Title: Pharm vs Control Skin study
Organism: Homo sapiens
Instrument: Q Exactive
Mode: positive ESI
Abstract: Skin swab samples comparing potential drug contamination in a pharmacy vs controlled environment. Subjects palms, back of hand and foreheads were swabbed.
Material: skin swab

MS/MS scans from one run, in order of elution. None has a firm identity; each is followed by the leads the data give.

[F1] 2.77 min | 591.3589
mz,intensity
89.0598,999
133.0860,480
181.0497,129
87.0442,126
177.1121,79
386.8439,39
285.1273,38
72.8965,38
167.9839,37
Tentatively HO-PEG13-OH, OCCOCCOCCOCCOCCOCCOCCOCCOCCOCCOCCOCCOCCO (C26H54O14, [M+H]+). Likely class: Organooxygen compounds. (p = 0.68).
Structure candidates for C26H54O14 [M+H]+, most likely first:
HO-PEG13-OH, OCCOCCOCCOCCOCCOCCOCCOCCOCCOCCOCCOCCOCCO (0.68)
something else (0.32)
Annotated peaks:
87.0442: C4H7O2+
89.0598: C4H9O2+
133.0860: C6H13O3+
177.1121: C8H17O4+
181.0497: C9H9O4+

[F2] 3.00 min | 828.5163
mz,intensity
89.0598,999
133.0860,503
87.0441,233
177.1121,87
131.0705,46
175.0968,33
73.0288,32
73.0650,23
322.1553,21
[M+NH4]+ of C36H74O19, probably OCCOCCOCCOCCOCCOCCOCCOCCOCCOCCOCCOCCOCCOCCOCCOCCOCCOCCO. Likely class: Organooxygen compounds. (p = 0.70).
Structure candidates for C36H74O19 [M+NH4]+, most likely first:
OCCOCCOCCOCCOCCOCCOCCOCCOCCOCCOCCOCCOCCOCCOCCOCCOCCOCCO (0.70)
something else (0.30)
Annotated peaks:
87.0441: C4H7O2+
89.0598: C4H9O2+ (*CCOCCO)
131.0705: C6H11O3+
133.0860: C6H13O3+ (*CCOCCOCCO)
177.1121: C8H17O4+ (*CCOCCOCCOCCO)

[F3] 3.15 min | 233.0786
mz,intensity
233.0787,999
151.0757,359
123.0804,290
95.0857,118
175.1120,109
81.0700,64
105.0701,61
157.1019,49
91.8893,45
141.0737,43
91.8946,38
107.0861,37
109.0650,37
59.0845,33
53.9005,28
C11H14NaO4+; most likely C11H14O4 as [M+Na]+. No structure assigned. A better scan would help confirm this. (p = 0.71).
Structure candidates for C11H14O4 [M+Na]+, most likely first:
COc1ccc(CCC(=O)O)cc1OC (0.22)
COc1ccc(OC)c(CCC(=O)O)c1 (0.03)
something else (0.75)
Annotated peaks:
81.0700: C6H9+ loss of C5H5NaO4
95.0857: C7H11+ loss of C4H3NaO4
105.0701: C8H9+ loss of C3H5NaO4
107.0861: C8H11+ loss of C3H3NaO4
109.0650: C7H9O+ loss of C4H5NaO3
123.0804: C8H11O+ loss of C3H3NaO3
151.0757: C9H11O2+ loss of C2H3NaO2
233.0787: C11H14NaO4+ (precursor)

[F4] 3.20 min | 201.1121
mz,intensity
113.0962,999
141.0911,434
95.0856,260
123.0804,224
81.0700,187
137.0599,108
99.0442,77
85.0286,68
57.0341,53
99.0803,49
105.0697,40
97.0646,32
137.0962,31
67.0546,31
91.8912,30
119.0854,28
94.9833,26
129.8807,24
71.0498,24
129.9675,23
C10H17O4+; most likely C10H16O4 as [M+H]+. No structure assigned. (p = 0.87).
Annotated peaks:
57.0341: C3H5O+ loss of C7H12O3
81.0700: C6H9+ loss of C4H8O4
85.0286: C4H5O2+ loss of C6H12O2
95.0856: C7H11+ loss of C3H6O4
99.0442: C5H7O2+ loss of C5H10O2
99.0803: C6H11O+ loss of C4H6O3
105.0697: C8H9+ loss of C2H8O4
113.0962: C7H13O+ loss of C3H4O3
123.0804: C8H11O+ loss of C2H6O3
137.0599: C8H9O2+ loss of C2H8O2
141.0911: C8H13O2+ loss of C2H4O2

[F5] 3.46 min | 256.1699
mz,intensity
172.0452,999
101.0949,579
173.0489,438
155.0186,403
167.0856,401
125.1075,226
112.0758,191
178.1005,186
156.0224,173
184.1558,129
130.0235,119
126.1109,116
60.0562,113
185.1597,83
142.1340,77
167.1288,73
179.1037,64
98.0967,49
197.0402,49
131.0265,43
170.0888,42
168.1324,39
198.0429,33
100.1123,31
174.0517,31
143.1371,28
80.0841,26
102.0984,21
Ion formula C17H22NO+; adduct and structure open. A better scan would help confirm this. Much of the strong signal is not assigned to this ion.

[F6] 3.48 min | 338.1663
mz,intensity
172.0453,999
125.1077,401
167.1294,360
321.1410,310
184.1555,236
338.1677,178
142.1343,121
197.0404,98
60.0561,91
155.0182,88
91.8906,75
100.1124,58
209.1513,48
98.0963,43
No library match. Formula: undetermined. Precursor loses NH3 to 321.1410. By mass alone: 167.1294 C8H15N4+, 142.1343 C7H16N3+, 125.1077 C7H13N2+, 100.1124 C6H14N+.

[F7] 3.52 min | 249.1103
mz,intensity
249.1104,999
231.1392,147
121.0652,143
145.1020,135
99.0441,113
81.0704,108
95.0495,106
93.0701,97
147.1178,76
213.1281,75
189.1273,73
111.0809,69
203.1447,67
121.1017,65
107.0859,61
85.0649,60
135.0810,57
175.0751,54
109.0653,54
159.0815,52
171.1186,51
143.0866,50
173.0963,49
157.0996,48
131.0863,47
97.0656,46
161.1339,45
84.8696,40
C12H18NaO4+; most likely C12H18O4 as [M+Na]+. No structure assigned. A better scan would help confirm this. (p = 0.86).
Annotated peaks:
81.0704: C6H9+ loss of C6H9NaO4
85.0649: C5H9O+ loss of C7H9NaO3
93.0701: C7H9+ loss of C5H9NaO4
95.0495: C6H7O+ loss of C6H11NaO3
97.0656: C6H9O+ loss of C6H9NaO3
99.0441: C5H7O2+ loss of C7H11NaO2
107.0859: C8H11+ loss of C4H7NaO4
109.0653: C7H9O+ loss of C5H9NaO3
111.0809: C7H11O+ loss of C5H7NaO3
121.0652: C8H9O+ loss of C4H9NaO3
121.1017: C9H13+ loss of C3H5NaO4
131.0863: C10H11+ loss of C2H7NaO4
135.0810: C9H11O+ loss of C3H7NaO3
143.0866: C11H11+ loss of CH7NaO4
145.1020: C11H13+ loss of CH5NaO4
147.1178: C11H15+ loss of CH3NaO4
159.0815: C11H11O+ loss of CH7NaO3
173.0963: C12H13O+ loss of H5NaO3
175.0751: C11H11O2+ loss of CH7NaO2
249.1104: C12H18NaO4+ (precursor)

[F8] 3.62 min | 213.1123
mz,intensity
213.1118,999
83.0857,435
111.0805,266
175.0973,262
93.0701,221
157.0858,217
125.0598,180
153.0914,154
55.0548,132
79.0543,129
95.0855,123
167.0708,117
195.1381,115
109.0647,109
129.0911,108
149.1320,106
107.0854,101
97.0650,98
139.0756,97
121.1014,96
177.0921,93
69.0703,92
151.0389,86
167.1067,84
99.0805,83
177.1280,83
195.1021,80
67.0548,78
C11H17O4+; most likely C11H16O4 as [M+H]+. No structure assigned. (p = 0.77).
Structure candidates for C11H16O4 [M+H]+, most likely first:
8-oxo-8-prop-2-ynoxyoctanoic acid, C#CCOC(=O)CCCCCCC(=O)O (0.42)
something else (0.58)
Annotated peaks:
55.0548: C4H7+ loss of C7H10O4
67.0548: C5H7+ loss of C6H10O4
69.0703: C5H9+ loss of C6H8O4
79.0543: C6H7+ loss of C5H10O4
83.0857: C6H11+ loss of C5H6O4
93.0701: C7H9+ loss of C4H8O4
95.0855: C7H11+ loss of C4H6O4
97.0650: C6H9O+ loss of C5H8O3
99.0805: C6H11O+ loss of C5H6O3
107.0854: C8H11+ loss of C3H6O4
109.0647: C7H9O+ loss of C4H8O3
111.0805: C7H11O+ loss of C4H6O3
121.1014: C9H13+ loss of C2H4O4
125.0598: C7H9O2+ loss of C4H8O2
129.0911: C7H13O2+ loss of C4H4O2
139.0756: C8H11O2+ loss of C3H6O2
151.0389: C8H7O3+ loss of C3H10O
153.0914: C9H13O2+ loss of C2H4O2
157.0858: C8H13O3+ loss of C3H4O
167.0708: C9H11O3+ loss of C2H6O
167.1067: C10H15O2+ loss of CH2O2
175.0973: C8H15O4+ loss of C3H2
177.0921: C11H13O2+ loss of 2 H2O
195.1021: C11H15O3+ loss of H2O
213.1118: C11H17O4+ (precursor)

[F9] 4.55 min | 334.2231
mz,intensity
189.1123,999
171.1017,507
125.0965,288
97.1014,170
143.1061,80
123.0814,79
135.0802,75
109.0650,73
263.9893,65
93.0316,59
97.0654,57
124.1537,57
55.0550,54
Ion formula probably C16H32NO6+. This ion alone may not settle the call. (p = 0.82).
Annotated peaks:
55.0550: C4H7+
97.0654: C6H9O+
97.1014: C7H13+
109.0650: C7H9O+
123.0814: C8H11O+
125.0965: C8H13O+
135.0802: C9H11O+ loss of C7H21NO5
143.1061: C8H15O2+ loss of C8H17NO4
171.1017: C9H15O3+ loss of C7H17NO3
189.1123: C9H17O4+ loss of C7H15NO2

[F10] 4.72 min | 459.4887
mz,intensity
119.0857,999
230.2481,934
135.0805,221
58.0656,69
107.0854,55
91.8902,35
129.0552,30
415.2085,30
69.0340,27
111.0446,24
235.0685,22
Ion formula probably C28H63N2O2+.

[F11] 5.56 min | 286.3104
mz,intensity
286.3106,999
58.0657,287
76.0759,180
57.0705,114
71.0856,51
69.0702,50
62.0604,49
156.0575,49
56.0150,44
C18H40NO+; most likely C18H39NO as [M+H]+. No structure assigned. (p = 0.82).
Annotated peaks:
57.0705: C4H9+
58.0657: C3H8N+
62.0604: C2H8NO+
69.0702: C5H9+
71.0856: C5H11+
76.0759: C3H10NO+
286.3106: C18H40NO+ (precursor)

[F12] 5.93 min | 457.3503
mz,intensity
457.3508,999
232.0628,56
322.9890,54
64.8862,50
Ion formula C24H50NaO6+; adduct and structure open. This ion alone may not settle the call.

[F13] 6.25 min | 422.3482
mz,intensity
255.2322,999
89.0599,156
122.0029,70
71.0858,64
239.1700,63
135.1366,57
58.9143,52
Ion formula probably C22H48NO6+. Much of the strong signal is not assigned to this ion.

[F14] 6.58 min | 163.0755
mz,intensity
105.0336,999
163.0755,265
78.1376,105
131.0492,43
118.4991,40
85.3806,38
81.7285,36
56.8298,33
C10H11O2+; most likely C10H10O2 as [M+H]+. No structure assigned. A better scan would help confirm this. (p = 0.83).
Structure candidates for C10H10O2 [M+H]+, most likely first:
1-(7-methoxycyclohepta-1,3,4,6-tetraen-1-yl)ethanone, COC1=CC=C=CC=C1C(C)=O (0.30)
Allyl benzoate, C=CCOC(=O)c1ccccc1 (0.11)
3-methyl-2,4-benzodioxepine, CC1OC=c2ccccc2=CO1 (0.11)
something else (0.48)
Annotated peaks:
105.0336: C7H5O+ loss of C3H6O
131.0492: C9H7O+ loss of CH4O
163.0755: C10H11O2+ (precursor)

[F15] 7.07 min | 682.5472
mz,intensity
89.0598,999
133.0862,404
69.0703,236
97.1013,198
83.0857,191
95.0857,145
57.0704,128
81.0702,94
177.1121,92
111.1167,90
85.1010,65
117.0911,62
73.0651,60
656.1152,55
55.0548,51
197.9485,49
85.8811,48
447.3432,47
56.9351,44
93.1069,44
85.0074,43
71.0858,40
[M+NH4]+ of C36H72O10; a weak lead is CCCCCCCCC=CCCCCCCCCOCCOCCOCCOCCOCCOCCOCCOCCOCCO or something close to it. Likely class: Organooxygen compounds. (p = 0.56).
Structure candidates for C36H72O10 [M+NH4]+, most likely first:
CCCCCCCCC=CCCCCCCCCOCCOCCOCCOCCOCCOCCOCCOCCOCCO (0.56)
something else (0.44)
Annotated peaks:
55.0548: C4H7+
57.0704: C4H9+
69.0703: C5H9+
73.0651: C4H9O+
81.0702: C6H9+
83.0857: C6H11+
85.1010: C6H13+
95.0857: C7H11+
97.1013: C7H13+
111.1167: C8H15+
117.0911: C6H13O2+

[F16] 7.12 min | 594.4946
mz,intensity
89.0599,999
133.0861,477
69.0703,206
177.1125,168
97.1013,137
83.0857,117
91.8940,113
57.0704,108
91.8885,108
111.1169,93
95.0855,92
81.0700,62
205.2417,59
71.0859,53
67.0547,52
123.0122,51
[M+NH4]+ of C32H64O8; a weak lead is CCCCCCCCC=CCCCCCCCCOCCOCCOCCOCCOCCOCCOCCO or something close to it. Likely class: Organooxygen compounds. (p = 0.59).
Structure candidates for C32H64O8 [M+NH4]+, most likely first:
CCCCCCCCC=CCCCCCCCCOCCOCCOCCOCCOCCOCCOCCO (0.59)
something else (0.41)
Annotated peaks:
57.0704: C4H9+
67.0547: C5H7+
69.0703: C5H9+
71.0859: C5H11+
81.0700: C6H9+
83.0857: C6H11+
95.0855: C7H11+
97.1013: C7H13+
111.1169: C8H15+
